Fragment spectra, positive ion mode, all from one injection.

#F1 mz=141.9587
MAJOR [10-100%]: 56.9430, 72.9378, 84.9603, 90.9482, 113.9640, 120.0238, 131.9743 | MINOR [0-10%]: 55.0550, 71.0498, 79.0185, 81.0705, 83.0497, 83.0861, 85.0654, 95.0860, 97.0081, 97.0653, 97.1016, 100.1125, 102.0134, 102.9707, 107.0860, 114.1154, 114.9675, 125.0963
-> Likely inorganic or metal-containing ion. It comes off at 2.6 min.

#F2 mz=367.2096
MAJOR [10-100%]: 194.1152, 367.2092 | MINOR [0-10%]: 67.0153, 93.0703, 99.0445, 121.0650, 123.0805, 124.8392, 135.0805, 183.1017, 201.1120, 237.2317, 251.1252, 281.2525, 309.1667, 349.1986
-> Ion formula probably C18H32NaO6+. A better scan would help confirm this. It comes off at 3.1 min.
Assigned peaks: 67.0153: C2H4NaO+; 93.0703: C7H9+; 99.0445: C5H7O2+; 121.0650: C8H9O+; 123.0805: C8H11O+; 135.0805: C9H11O+; 183.1017: C10H15O3+; 201.1120: C10H17O4+; 251.1252: C12H20NaO4+; 349.1986: C18H30NaO5+ (loss of H2O); 367.2092: precursor

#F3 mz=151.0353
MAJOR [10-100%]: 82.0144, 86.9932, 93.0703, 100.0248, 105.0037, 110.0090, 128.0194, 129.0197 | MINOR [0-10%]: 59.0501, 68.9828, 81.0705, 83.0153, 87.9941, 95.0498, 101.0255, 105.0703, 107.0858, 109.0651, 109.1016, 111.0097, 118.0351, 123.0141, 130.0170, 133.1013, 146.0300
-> Reads as magnesium adduct ion (MgC5H7N2O2+). It comes off at 2.6 min.

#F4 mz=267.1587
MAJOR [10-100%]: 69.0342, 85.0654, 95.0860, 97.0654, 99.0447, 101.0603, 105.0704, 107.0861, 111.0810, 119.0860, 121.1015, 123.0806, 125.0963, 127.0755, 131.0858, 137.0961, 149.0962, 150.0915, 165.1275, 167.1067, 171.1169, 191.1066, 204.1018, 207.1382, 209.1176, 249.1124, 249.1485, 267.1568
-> Neutral losses: H2O to 249.1485, C2H4O2 to 207.1382, C6H10O4 to 121.1015. Low-mass fragments fit 165.1275 C11H17O+, 149.0962 C10H13O+, 137.0961 C9H13O+, 131.0858 C10H11+, 127.0755 C7H11O2+, 125.0963 C8H13O+, 123.0806 C8H11O+, 121.1015 C9H13+, 119.0860 C9H11+, 111.0810 C7H11O+, 107.0861 C8H11+, 105.0704 C8H9+, 101.0603 C5H9O2+, 99.0447 C5H7O2+, 97.0654 C6H9O+, 95.0860 C7H11+, 85.0654 C5H9O+. No formula scored well. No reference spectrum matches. It comes off at 3.1 min.

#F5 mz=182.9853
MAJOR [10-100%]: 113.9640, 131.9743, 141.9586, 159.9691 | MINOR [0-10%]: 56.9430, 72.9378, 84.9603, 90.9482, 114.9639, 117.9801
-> Likely inorganic or metal-containing ion. It comes off at 3.1 min.

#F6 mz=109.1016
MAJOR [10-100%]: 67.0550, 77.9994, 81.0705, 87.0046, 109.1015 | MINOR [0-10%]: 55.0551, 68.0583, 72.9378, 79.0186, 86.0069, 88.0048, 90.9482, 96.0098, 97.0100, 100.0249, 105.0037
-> Ion formula C8H13+; adduct and structure open. A better scan would help confirm this. Much of the strong signal is not assigned to this ion. It comes off at 2.8 min.

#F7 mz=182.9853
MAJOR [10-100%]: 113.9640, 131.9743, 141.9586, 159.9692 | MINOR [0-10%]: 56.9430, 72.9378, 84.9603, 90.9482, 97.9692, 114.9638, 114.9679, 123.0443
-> Likely inorganic or metal-containing ion. It comes off at 2.7 min.

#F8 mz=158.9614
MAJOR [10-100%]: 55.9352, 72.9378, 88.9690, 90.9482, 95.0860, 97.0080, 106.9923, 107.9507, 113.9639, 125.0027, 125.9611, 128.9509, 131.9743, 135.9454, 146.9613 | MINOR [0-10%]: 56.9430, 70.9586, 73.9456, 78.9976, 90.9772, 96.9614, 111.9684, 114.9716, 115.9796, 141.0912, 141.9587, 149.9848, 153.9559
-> Likely inorganic or metal-containing ion. It comes off at 2.5 min.

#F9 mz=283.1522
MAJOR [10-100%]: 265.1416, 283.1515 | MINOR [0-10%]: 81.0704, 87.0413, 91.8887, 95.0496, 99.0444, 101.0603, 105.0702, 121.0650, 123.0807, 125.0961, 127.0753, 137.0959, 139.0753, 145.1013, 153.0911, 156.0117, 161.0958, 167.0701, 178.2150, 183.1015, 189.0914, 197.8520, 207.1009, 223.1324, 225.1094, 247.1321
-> C13H24NaO5+; most likely C13H24O5 as [M+Na]+. No structure assigned. A better scan would help confirm this. It comes off at 2.5 min.
Assigned peaks: 81.0704: C6H9+; 95.0496: C6H7O+; 99.0444: C5H7O2+; 101.0603: C5H9O2+; 105.0702: C8H9+; 121.0650: C8H9O+; 123.0807: C8H11O+; 125.0961: C8H13O+; 127.0753: C7H11O2+; 137.0959: C9H13O+; 139.0753: C8H11O2+; 145.1013: C11H13+; 153.0911: C9H13O2+; 161.0958: C11H13O+; 183.1015: C10H15O3+; 225.1094: C10H18NaO4+ (loss of C3H6O); 265.1416: C13H22NaO4+ (loss of H2O); 283.1515: precursor

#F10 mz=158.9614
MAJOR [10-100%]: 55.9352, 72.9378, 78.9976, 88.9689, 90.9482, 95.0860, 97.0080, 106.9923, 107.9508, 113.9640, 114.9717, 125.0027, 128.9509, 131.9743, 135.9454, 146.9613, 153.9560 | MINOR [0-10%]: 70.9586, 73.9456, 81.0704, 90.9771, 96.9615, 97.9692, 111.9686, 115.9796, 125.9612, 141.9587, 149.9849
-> Likely inorganic or metal-containing ion. It comes off at 2.7 min.

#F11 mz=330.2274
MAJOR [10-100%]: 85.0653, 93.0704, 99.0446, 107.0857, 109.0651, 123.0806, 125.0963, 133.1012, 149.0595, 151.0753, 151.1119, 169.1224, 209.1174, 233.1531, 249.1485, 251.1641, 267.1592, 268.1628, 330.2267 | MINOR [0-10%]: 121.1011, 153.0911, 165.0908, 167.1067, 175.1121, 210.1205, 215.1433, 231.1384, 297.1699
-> C17H32NO5+; most likely C17H28O5 as [M+NH4]+. No structure assigned. It comes off at 3.0 min.
Assigned peaks: 85.0653: C5H9O+; 93.0704: C7H9+; 99.0446: C5H7O2+; 107.0857: C8H11+; 109.0651: C7H9O+; 121.1011: C9H13+; 123.0806: C8H11O+; 125.0963: C8H13O+; 133.1012: C10H13+; 149.0595: C9H9O2+; 151.0753: C9H11O2+; 151.1119: C10H15O+; 153.0911: C9H13O2+; 165.0908: C10H13O2+; 167.1067: C10H15O2+; 169.1224: C10H17O2+; 175.1121: C12H15O+; 215.1433: C15H19O+; 231.1384: C15H19O2+ (loss of C2H13NO3); 249.1485: C15H21O3+ (loss of C2H11NO2); 251.1641: C15H23O3+ (loss of C2H9NO2); 267.1592: C15H23O4+ (loss of C2H9NO); 330.2267: precursor
Candidates for C17H28O5 [M+NH4]+, with the chance of each: 0.22 Arteether, CCOC1OC2OC3(C)CCC4C(C)CCC(C1C)C24OO3; 0.78 something else

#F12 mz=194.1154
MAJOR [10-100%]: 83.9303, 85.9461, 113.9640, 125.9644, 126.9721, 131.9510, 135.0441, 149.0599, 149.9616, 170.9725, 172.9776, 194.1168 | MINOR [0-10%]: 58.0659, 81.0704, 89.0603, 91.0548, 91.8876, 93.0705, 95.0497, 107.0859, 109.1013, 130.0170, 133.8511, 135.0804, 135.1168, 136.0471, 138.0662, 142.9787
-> Likely inorganic or metal-containing ion. A better scan would help confirm this. It comes off at 3.1 min.

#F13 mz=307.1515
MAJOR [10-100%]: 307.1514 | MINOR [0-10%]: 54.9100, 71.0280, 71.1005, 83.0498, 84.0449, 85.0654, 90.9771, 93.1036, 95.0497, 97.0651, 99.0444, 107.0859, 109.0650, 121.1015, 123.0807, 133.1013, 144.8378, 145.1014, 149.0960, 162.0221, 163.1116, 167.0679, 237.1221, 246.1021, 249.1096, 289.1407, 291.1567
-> Ion formula probably C15H24NaO5+. It comes off at 2.8 min.
Assigned peaks: 83.0498: C5H7O+; 85.0654: C5H9O+; 95.0497: C6H7O+; 97.0651: C6H9O+; 99.0444: C5H7O2+; 107.0859: C8H11+; 109.0650: C7H9O+; 121.1015: C9H13+; 123.0807: C8H11O+; 133.1013: C10H13+; 145.1014: C11H13+; 149.0960: C10H13O+; 163.1116: C11H15O+; 167.0679: C7H12NaO3+; 249.1096: C12H18NaO4+ (loss of C3H6O); 289.1407: C15H22NaO4+ (loss of H2O); 307.1514: precursor

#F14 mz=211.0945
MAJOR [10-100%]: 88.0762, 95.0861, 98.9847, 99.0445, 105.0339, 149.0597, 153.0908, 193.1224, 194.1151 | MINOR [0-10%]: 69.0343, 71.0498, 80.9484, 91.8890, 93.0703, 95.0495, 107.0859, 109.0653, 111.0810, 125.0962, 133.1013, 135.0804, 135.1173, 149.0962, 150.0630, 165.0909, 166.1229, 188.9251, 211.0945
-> Ion formula probably C9H16NaO4+. A better scan would help confirm this. It comes off at 3.1 min.

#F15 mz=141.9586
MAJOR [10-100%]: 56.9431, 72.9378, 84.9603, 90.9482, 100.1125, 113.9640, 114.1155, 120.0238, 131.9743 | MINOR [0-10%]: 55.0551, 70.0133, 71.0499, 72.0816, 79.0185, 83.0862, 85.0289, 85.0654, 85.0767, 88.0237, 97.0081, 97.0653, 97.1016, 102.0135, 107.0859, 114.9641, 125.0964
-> Likely inorganic or metal-containing ion. It comes off at 3.0 min.

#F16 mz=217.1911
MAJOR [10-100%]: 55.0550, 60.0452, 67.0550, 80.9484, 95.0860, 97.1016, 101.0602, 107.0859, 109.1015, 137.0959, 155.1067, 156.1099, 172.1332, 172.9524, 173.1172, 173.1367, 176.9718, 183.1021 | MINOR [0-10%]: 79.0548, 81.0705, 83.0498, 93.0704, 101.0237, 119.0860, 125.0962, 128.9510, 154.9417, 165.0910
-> Ion formula probably C11H25N2O2+. Another ion of the same compound would help confirm this. Much of the strong signal is not assigned to this ion. It comes off at 2.5 min.

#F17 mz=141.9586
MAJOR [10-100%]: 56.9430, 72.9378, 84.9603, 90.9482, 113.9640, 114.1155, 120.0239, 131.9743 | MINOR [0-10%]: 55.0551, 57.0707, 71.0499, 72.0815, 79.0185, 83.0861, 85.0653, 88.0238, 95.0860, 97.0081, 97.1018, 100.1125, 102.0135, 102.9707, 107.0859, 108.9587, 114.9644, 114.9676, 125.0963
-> Likely inorganic or metal-containing ion. It comes off at 2.8 min.

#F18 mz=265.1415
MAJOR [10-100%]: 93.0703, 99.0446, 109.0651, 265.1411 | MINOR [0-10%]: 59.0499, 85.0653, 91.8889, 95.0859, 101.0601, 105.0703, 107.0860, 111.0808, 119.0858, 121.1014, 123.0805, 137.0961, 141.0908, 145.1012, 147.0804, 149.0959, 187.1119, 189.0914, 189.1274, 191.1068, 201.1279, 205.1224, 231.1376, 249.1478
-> Ion formula probably C13H22NaO4+. Another ion of the same compound would help confirm this. It comes off at 2.7 min.
Assigned peaks: 59.0499: C3H7O+; 85.0653: C5H9O+; 93.0703: C7H9+; 95.0859: C7H11+; 99.0446: C5H7O2+; 101.0601: C5H9O2+; 105.0703: C8H9+; 107.0860: C8H11+; 109.0651: C7H9O+; 111.0808: C7H11O+; 119.0858: C9H11+; 121.1014: C9H13+; 123.0805: C8H11O+; 137.0961: C9H13O+; 141.0908: C8H13O2+; 145.1012: C11H13+; 147.0804: C10H11O+; 149.0959: C10H13O+; 187.1119: C13H15O+ (loss of H7NaO3); 189.1274: C13H17O+ (loss of H5NaO3); 191.1068: C12H15O2+ (loss of CH7NaO2); 205.1224: C13H17O2+ (loss of H5NaO2); 265.1411: precursor

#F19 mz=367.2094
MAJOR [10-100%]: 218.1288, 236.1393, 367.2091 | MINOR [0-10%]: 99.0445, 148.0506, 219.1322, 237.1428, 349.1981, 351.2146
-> [M+Na]+ of C18H32O6; a weak lead is delta14-9-PhytoF, CCC(O)C=CC(O)C1CC(O)C(CCCCCCCC(=O)O)O1 or something close to it. A better scan would help confirm this. It comes off at 2.7 min.
Candidates for C18H32O6 [M+Na]+, with the chance of each: 0.12 delta14-9-PhytoF, CCC(O)C=CC(O)C1CC(O)C(CCCCCCCC(=O)O)O1; 0.05 delta10-13-PhytoF, CCC1OC(C(O)C=CC(O)CCCCCCCC(=O)O)CC1O; 0.05 delta14-10-PhytoF, CCC(O)C=CC1OC(C(O)CCCCCCCC(=O)O)CC1O; 0.05 FA 18:2+4O, CCC(O)C1CC(O)C(C=CC(O)CCCCCCCC(=O)O)O1; 0.04 CCC(O)C1CC(O)C(CC=CCC(O)CCCCCC(=O)O)O1; 0.69 something else

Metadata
Organism listed for the study: Homo sapiens
Instrument: Q Exactive
Study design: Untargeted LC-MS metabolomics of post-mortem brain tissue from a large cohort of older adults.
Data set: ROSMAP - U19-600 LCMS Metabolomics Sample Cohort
Keywords: brain
MassIVE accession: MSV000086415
